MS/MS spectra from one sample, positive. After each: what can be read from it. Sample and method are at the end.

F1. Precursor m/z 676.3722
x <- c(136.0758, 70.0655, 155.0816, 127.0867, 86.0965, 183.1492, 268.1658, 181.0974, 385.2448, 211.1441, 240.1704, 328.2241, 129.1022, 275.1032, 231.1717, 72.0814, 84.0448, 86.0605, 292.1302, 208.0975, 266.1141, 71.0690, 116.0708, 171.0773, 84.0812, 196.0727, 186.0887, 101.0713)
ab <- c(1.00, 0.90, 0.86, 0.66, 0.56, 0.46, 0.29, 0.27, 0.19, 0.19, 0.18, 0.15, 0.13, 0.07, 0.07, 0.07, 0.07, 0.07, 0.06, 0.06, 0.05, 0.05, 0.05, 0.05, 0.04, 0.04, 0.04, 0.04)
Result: Candidate ion formulas, none certain: C37H50N5O7+ 0.09. By mass alone: 155.0816 C7H11N2O2+, 136.0758 C8H10NO+, 129.1022 C6H13N2O+, 127.0867 C6H11N2O+, 116.0708 C5H10NO2+, 86.0965 C5H12N+, 86.0605 C4H8NO+, 84.0448 C4H6NO+, 72.0814 C4H10N+, 70.0655 C4H8N+. Elutes at 264 s.

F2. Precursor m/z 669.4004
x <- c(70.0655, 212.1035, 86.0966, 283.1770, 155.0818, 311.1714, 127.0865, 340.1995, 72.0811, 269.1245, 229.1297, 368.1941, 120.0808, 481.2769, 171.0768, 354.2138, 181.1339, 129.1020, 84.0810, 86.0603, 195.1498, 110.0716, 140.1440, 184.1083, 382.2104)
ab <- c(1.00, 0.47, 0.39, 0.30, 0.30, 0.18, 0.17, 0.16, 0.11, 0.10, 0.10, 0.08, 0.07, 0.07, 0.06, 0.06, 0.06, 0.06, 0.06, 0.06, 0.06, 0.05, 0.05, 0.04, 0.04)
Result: By mass alone: 171.0768 C7H11N2O3+, 155.0818 C7H11N2O2+, 129.1020 C6H13N2O+, 127.0865 C6H11N2O+, 120.0808 C8H10N+, 110.0716 C5H8N3+, 86.0966 C5H12N+, 86.0603 C4H8NO+, 84.0810 C5H10N+, 72.0811 C4H10N+, 70.0655 C4H8N+. Elutes at 264 s.

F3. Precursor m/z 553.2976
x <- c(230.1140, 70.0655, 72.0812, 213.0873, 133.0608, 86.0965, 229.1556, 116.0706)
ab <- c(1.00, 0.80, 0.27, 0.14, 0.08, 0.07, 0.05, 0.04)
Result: Ion formula C25H41N6O8+; adduct and structure open. This scan alone may not settle the call. Elutes at 266 s.
Assigned peaks: m/z 70.0655 C4H8N+; m/z 72.0812 C4H10N+; m/z 86.0965 C5H12N+; m/z 116.0706 C5H10NO2+; m/z 133.0608 C4H9N2O3+; m/z 213.0873 C9H13N2O4+; m/z 229.1556 C11H21N2O3+; m/z 230.1140 C9H16N3O4+

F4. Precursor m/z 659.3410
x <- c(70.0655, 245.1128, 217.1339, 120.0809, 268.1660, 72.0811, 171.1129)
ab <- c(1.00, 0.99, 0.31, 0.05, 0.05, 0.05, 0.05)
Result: Likely CC(NC(=O)C(N)C(C)C)C(=O)N1CCCC1C(=O)NC(Cc1ccccc1)C(=O)N1CCCC1C(=O)NC(CCC(=O)O)C(=O)O or a close isomer (C32H46N6O9, [M+H]+). Elutes at 267 s.
Assigned peaks: m/z 70.0655 C4H8N+; m/z 72.0811 C4H10N+; m/z 120.0809 C8H10N+; m/z 171.1129 C8H15N2O2+; m/z 217.1339 C13H17N2O+; m/z 245.1128 C10H17N2O5+; m/z 268.1660 C13H22N3O3+
Structure candidates for C32H46N6O9 [M+H]+, most likely first: CC(NC(=O)C(N)C(C)C)C(=O)N1CCCC1C(=O)NC(Cc1ccccc1)C(=O)N1CCCC1C(=O)NC(CCC(=O)O)C(=O)O 74%; none of these 26%

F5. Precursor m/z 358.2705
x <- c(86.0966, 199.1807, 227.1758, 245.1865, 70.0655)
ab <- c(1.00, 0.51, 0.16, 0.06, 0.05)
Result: Likely formula C18H35N3O4 ([M+H]+, ion C18H36N3O4+). Elutes at 268 s.
Assigned peaks: m/z 70.0655 C4H8N+; m/z 86.0966 C5H12N+; m/z 199.1807 C11H23N2O+; m/z 227.1758 C12H23N2O2+; m/z 245.1865 C12H25N2O3+
Structure candidates for C18H35N3O4 [M+H]+, most likely first: Leu-leu-leu, CC(C)CC(N)C(=O)NC(CC(C)C)C(=O)NC(CC(C)C)C(=O)O 15%; Ile-Ile-Ile, CCC(C)C(N)C(=O)NC(C(=O)NC(C(=O)O)C(C)CC)C(C)CC 4%; none of these 81%

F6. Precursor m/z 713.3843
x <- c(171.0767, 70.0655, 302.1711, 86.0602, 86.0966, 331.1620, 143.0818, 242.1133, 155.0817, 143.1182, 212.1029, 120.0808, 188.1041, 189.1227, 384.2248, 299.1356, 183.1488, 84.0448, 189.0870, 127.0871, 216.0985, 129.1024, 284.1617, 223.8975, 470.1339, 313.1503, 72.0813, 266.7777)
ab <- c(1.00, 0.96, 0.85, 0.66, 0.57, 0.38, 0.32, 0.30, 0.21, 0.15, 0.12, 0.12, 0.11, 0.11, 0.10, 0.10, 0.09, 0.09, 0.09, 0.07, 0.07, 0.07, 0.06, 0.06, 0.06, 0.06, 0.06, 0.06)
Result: Tentative composition C34H54N6NaO9+. This ion alone may not settle the call. Elutes at 269 s.
Assigned peaks: m/z 70.0655 C4H8N+; m/z 72.0813 C4H10N+; m/z 84.0448 C4H6NO+; m/z 86.0602 C4H8NO+; m/z 86.0966 C5H12N+; m/z 120.0808 C8H10N+; m/z 127.0871 C6H11N2O+; m/z 129.1024 C6H13N2O+; m/z 143.0818 C6H11N2O2+; m/z 143.1182 C7H15N2O+; m/z 155.0817 C7H11N2O2+; m/z 171.0767 C7H11N2O3+; m/z 183.1488 C10H19N2O+; m/z 189.1227 C8H17N2O3+; m/z 212.1029 C9H14N3O3+; m/z 216.0985 C8H14N3O4+; m/z 242.1133 C10H16N3O4+; m/z 299.1356 C12H19N4O5+; m/z 302.1711 C13H24N3O5+; m/z 331.1620 C13H23N4O6+

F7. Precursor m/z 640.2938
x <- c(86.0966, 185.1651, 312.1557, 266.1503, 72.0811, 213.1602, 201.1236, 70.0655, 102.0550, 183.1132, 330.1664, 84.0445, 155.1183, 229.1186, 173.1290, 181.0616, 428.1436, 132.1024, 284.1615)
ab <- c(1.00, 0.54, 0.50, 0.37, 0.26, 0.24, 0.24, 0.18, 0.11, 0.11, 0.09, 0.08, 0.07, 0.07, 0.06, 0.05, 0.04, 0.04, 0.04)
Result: Likely formula C25H46N5O12P ([M+H]+, ion C25H47N5O12P+). Elutes at 269 s.
Assigned peaks: m/z 70.0655 C4H8N+; m/z 72.0811 C4H10N+; m/z 84.0445 C4H6NO+; m/z 86.0966 C5H12N+; m/z 102.0550 C4H8NO2+; m/z 132.1024 C6H14NO2+; m/z 155.1183 C8H15N2O+; m/z 173.1290 C8H17N2O2+; m/z 181.0616 C8H9N2O3+; m/z 183.1132 C9H15N2O2+; m/z 185.1651 C10H21N2O+; m/z 201.1236 C9H17N2O3+; m/z 213.1602 C11H21N2O2+; m/z 229.1186 C10H17N2O4+; m/z 266.1503 C13H20N3O3+; m/z 312.1557 C14H22N3O5+; m/z 330.1664 C14H24N3O6+; m/z 428.1436 C14H27N3O10P+

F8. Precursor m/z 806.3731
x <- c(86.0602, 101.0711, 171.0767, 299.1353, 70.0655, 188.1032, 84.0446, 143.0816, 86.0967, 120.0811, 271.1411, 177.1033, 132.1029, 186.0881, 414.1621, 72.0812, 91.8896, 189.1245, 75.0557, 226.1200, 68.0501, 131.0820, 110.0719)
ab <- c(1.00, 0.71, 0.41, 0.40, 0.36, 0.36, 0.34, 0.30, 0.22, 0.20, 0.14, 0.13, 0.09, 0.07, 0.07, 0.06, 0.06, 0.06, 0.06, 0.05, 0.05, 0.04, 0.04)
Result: By mass alone: 171.0767 C7H11N2O3+, 143.0816 C6H11N2O2+, 120.0811 C8H10N+, 101.0711 C4H9N2O+, 86.0967 C5H12N+, 86.0602 C4H8NO+, 84.0446 C4H6NO+, 75.0557 C2H7N2O+, 72.0812 C4H10N+, 70.0655 C4H8N+. Elutes at 270 s.

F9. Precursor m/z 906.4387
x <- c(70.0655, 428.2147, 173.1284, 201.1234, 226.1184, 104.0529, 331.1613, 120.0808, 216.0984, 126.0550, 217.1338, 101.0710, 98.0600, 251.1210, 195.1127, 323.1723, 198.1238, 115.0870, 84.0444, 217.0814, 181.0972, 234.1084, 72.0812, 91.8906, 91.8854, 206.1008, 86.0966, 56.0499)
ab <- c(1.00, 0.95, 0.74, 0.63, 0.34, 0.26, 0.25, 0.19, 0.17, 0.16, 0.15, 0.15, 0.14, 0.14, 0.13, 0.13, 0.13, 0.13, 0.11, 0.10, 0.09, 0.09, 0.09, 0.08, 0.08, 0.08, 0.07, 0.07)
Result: Tentative composition C41H64N9O12S+. Elutes at 272 s.
Assigned peaks: m/z 56.0499 C3H6N+; m/z 70.0655 C4H8N+; m/z 72.0812 C4H10N+; m/z 84.0444 C4H6NO+; m/z 86.0966 C5H12N+; m/z 98.0600 C5H8NO+; m/z 101.0710 C4H9N2O+; m/z 104.0529 C4H10NS+; m/z 115.0870 C5H11N2O+; m/z 120.0808 C8H10N+; m/z 126.0550 C6H8NO2+; m/z 173.1284 C8H17N2O2+; m/z 195.1127 C10H15N2O2+; m/z 201.1234 C9H17N2O3+; m/z 217.0814 C8H13N2O5+; m/z 217.1338 C13H17N2O+; m/z 226.1184 C10H16N3O3+; m/z 234.1084 C8H16N3O5+

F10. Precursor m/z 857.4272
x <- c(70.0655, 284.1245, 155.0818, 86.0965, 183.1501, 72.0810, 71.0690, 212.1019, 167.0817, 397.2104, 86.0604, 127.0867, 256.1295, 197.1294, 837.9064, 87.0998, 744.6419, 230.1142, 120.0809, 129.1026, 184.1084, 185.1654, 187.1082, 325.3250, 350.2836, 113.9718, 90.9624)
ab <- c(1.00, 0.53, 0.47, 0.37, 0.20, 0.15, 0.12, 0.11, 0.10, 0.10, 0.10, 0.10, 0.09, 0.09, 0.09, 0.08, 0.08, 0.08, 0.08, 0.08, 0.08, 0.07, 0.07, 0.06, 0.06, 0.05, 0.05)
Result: By mass alone: 167.0817 C8H11N2O2+, 155.0818 C7H11N2O2+, 129.1026 C6H13N2O+, 127.0867 C6H11N2O+, 120.0809 C8H10N+, 86.0965 C5H12N+, 86.0604 C4H8NO+, 72.0810 C4H10N+, 70.0655 C4H8N+. Elutes at 275 s.

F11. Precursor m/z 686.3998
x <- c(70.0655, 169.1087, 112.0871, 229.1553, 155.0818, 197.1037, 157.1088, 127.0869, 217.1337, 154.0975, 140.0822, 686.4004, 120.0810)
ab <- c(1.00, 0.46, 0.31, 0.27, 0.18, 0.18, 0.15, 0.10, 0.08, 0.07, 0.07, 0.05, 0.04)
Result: Tentatively CCC(C)C(NC(=O)C1CCCN1C(=O)C(Cc1ccccc1)NC(=O)C1CCCN1C(=O)CNC(=O)C(N)CCCNC(=N)N)C(=O)O or a related isomer (C33H51N9O7, [M+H]+). Class: Polypeptides. Elutes at 276 s.
Assigned peaks: m/z 70.0655 C4H8N+; m/z 112.0871 C5H10N3+; m/z 120.0810 C8H10N+; m/z 127.0869 C6H11N2O+; m/z 140.0822 C6H10N3O+; m/z 154.0975 C7H12N3O+; m/z 155.0818 C7H11N2O2+; m/z 157.1088 C6H13N4O+; m/z 169.1087 C7H13N4O+; m/z 197.1037 C8H13N4O2+; m/z 217.1337 C13H17N2O+; m/z 229.1553 C11H21N2O3+; m/z 686.4004 C33H52N9O7+ (precursor)
Structure candidates for C33H51N9O7 [M+H]+, most likely first: CCC(C)C(NC(=O)C1CCCN1C(=O)C(Cc1ccccc1)NC(=O)C1CCCN1C(=O)CNC(=O)C(N)CCCNC(=N)N)C(=O)O 60%; none of these 40%

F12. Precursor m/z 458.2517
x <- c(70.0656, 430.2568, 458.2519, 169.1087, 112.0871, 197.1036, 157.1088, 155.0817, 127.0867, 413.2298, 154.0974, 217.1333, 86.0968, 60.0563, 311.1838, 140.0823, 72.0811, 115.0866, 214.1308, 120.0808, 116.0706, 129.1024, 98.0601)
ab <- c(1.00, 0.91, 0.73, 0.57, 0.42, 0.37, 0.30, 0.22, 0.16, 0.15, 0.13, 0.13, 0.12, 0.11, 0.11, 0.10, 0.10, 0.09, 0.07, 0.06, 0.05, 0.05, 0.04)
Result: Tentative composition C22H32N7O4+. Elutes at 276 s.
Assigned peaks: m/z 70.0656 C4H8N+; m/z 72.0811 C4H10N+; m/z 86.0968 C5H12N+; m/z 98.0601 C5H8NO+; m/z 112.0871 C5H10N3+; m/z 115.0866 C5H11N2O+; m/z 116.0706 C5H10NO2+; m/z 120.0808 C8H10N+; m/z 127.0867 C6H11N2O+; m/z 129.1024 C6H13N2O+; m/z 140.0823 C6H10N3O+; m/z 154.0974 C7H12N3O+; m/z 155.0817 C7H11N2O2+; m/z 157.1088 C6H13N4O+; m/z 169.1087 C7H13N4O+; m/z 197.1036 C8H13N4O2+; m/z 214.1308 C8H16N5O2+; m/z 217.1333 C13H17N2O+; m/z 311.1838 C13H23N6O3+; m/z 413.2298 C21H29N6O3+; m/z 430.2568 C21H32N7O3+; m/z 458.2519 C22H32N7O4+ (precursor)
Structure candidates for C22H31N7O4 [M+H]+, most likely first: N=C(N)NCCCC1NC(=O)CNC(=O)C2CCCN2C(=O)C(Cc2ccccc2)NC1=O (in silico) 8%; N=C(N)NCCCC1NC(=O)C(Cc2ccccc2)NC(=O)C2CCCN2C(=O)CNC1=O (in silico) 4%; none of these 88%

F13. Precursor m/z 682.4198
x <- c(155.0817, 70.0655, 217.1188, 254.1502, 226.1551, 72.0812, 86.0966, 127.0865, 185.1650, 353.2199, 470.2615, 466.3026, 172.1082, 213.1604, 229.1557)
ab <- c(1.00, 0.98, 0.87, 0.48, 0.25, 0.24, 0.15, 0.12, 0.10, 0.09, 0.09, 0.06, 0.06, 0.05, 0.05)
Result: By mass alone: 172.1082 C7H14N3O2+, 155.0817 C7H11N2O2+, 127.0865 C6H11N2O+, 86.0966 C5H12N+, 72.0812 C4H10N+, 70.0655 C4H8N+. Elutes at 276 s.

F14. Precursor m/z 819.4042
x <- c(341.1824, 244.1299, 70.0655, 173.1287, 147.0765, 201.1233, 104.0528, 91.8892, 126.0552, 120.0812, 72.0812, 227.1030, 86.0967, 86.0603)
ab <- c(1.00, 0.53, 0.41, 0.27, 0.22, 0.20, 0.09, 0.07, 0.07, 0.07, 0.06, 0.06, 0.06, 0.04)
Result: Tentative composition C38H59N8O10S+. Elutes at 277 s.
Assigned peaks: m/z 70.0655 C4H8N+; m/z 72.0812 C4H10N+; m/z 86.0603 C4H8NO+; m/z 86.0967 C5H12N+; m/z 104.0528 C4H10NS+; m/z 120.0812 C8H10N+; m/z 126.0552 C6H8NO2+; m/z 147.0765 C5H11N2O3+; m/z 173.1287 C8H17N2O2+; m/z 201.1233 C9H17N2O3+

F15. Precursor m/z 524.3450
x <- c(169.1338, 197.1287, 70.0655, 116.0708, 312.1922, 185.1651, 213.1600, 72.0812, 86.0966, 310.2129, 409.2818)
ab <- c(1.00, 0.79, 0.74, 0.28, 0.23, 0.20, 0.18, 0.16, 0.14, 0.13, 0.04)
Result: Tentatively CC(C)CC(NC(=O)C(N)C(C)C)C(=O)N1CCCC1C(=O)NC(C(=O)N1CCCC1C(=O)O)C(C)C or a related isomer (C26H45N5O6, [M+H]+). Elutes at 279 s.
Assigned peaks: m/z 70.0655 C4H8N+; m/z 72.0812 C4H10N+; m/z 86.0966 C5H12N+; m/z 116.0708 C5H10NO2+; m/z 169.1338 C9H17N2O+; m/z 185.1651 C10H21N2O+; m/z 197.1287 C10H17N2O2+; m/z 213.1600 C11H21N2O2+; m/z 310.2129 C16H28N3O3+; m/z 312.1922 C15H26N3O4+; m/z 409.2818 C21H37N4O4+
Structure candidates for C26H45N5O6 [M+H]+, most likely first: CC(C)CC(NC(=O)C(N)C(C)C)C(=O)N1CCCC1C(=O)NC(C(=O)N1CCCC1C(=O)O)C(C)C 61%; CCC(C)C(NC(=O)C(N)C(C)C)C(=O)N1CCCC1C(=O)NC(C(=O)N1CCCC1C(=O)O)C(C)C (in silico) 3%; none of these 36%

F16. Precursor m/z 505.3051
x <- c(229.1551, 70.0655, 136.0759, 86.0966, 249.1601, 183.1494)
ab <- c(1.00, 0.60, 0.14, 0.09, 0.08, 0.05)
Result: Tentatively CCC(C)C(NC(=O)C1CCCN1C(=O)C(NC(=O)C(N)Cc1ccc(O)cc1)C(C)CC)C(=O)O or a related isomer (C26H40N4O6, [M+H]+). Elutes at 282 s.
Assigned peaks: m/z 70.0655 C4H8N+; m/z 86.0966 C5H12N+; m/z 136.0759 C8H10NO+; m/z 183.1494 C10H19N2O+; m/z 229.1551 C11H21N2O3+; m/z 249.1601 C14H21N2O2+

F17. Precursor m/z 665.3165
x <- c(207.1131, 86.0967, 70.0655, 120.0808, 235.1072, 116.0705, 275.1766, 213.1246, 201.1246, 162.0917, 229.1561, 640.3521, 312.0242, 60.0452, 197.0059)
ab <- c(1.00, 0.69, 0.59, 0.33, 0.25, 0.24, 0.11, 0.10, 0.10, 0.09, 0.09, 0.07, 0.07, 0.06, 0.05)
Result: Likely formula C30H44N6O11 ([M+H]+, ion C30H45N6O11+). Elutes at 283 s.
Assigned peaks: m/z 60.0452 C2H6NO+; m/z 70.0655 C4H8N+; m/z 86.0967 C5H12N+; m/z 116.0705 C5H10NO2+; m/z 120.0808 C8H10N+; m/z 162.0917 C10H12NO+; m/z 201.1246 C9H17N2O3+; m/z 207.1131 C11H15N2O2+; m/z 213.1246 C10H17N2O3+; m/z 235.1072 C12H15N2O3+; m/z 275.1766 C16H23N2O2+

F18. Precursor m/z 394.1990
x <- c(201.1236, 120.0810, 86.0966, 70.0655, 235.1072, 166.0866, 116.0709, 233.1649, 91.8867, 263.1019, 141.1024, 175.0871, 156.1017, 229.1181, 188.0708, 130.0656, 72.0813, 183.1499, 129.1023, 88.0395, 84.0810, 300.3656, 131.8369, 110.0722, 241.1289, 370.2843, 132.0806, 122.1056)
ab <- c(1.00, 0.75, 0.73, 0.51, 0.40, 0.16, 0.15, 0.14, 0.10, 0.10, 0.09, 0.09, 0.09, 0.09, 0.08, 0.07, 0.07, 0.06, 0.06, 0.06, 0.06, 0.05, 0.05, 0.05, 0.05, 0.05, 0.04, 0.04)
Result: Likely formula C19H27N3O6 ([M+H]+, ion C19H28N3O6+). Elutes at 284 s.
Assigned peaks: m/z 70.0655 C4H8N+; m/z 72.0813 C4H10N+; m/z 84.0810 C5H10N+; m/z 86.0966 C5H12N+; m/z 88.0395 C3H6NO2+; m/z 110.0722 C5H8N3+; m/z 116.0709 C5H10NO2+; m/z 120.0810 C8H10N+; m/z 129.1023 C6H13N2O+; m/z 130.0656 C9H8N+; m/z 132.0806 C9H10N+; m/z 141.1024 C7H13N2O+; m/z 156.1017 C8H14NO2+; m/z 166.0866 C9H12NO2+; m/z 175.0871 C10H11N2O+; m/z 183.1499 C10H19N2O+; m/z 188.0708 C11H10NO2+; m/z 201.1236 C9H17N2O3+; m/z 229.1181 C10H17N2O4+; m/z 233.1649 C14H21N2O+; m/z 235.1072 C12H15N2O3+
Structure candidates for C19H27N3O6 [M+H]+, most likely first: Asp-Phe-Ile, CCC(C)C(NC(=O)C(Cc1ccccc1)NC(=O)C(N)CC(=O)O)C(=O)O 17%; Asp-Ile-Phe, CCC(C)C(NC(=O)C(N)CC(=O)O)C(=O)NC(Cc1ccccc1)C(=O)O 4%; none of these 79%

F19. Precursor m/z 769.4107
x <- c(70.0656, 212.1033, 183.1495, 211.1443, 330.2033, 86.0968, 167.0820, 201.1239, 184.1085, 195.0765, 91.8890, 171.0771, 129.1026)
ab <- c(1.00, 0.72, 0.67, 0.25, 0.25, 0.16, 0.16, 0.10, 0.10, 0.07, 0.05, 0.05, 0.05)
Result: Likely formula C34H56N8O12 ([M+H]+, ion C34H57N8O12+). Elutes at 284 s.
Assigned peaks: m/z 70.0656 C4H8N+; m/z 86.0968 C5H12N+; m/z 129.1026 C6H13N2O+; m/z 167.0820 C8H11N2O2+; m/z 171.0771 C7H11N2O3+; m/z 183.1495 C10H19N2O+; m/z 184.1085 C8H14N3O2+; m/z 195.0765 C9H11N2O3+; m/z 201.1239 C9H17N2O3+; m/z 211.1443 C11H19N2O2+; m/z 212.1033 C9H14N3O3+

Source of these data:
Species: Bacteroides thetaiotaomicron
Acquired on: Q Exactive
Preparation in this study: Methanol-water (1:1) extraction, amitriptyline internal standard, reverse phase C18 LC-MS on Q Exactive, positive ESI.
Dose: 100 uL
Treatment: IQ
Method: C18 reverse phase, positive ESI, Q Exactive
Setting: anaerobic
Medium: diluted BHI
Time: 24 h
Strain: VPI-5482
Material: culture supernatant
Extract: methanol-water (1:1)
Project: Bacteroides thetaiotaomicron
Accession: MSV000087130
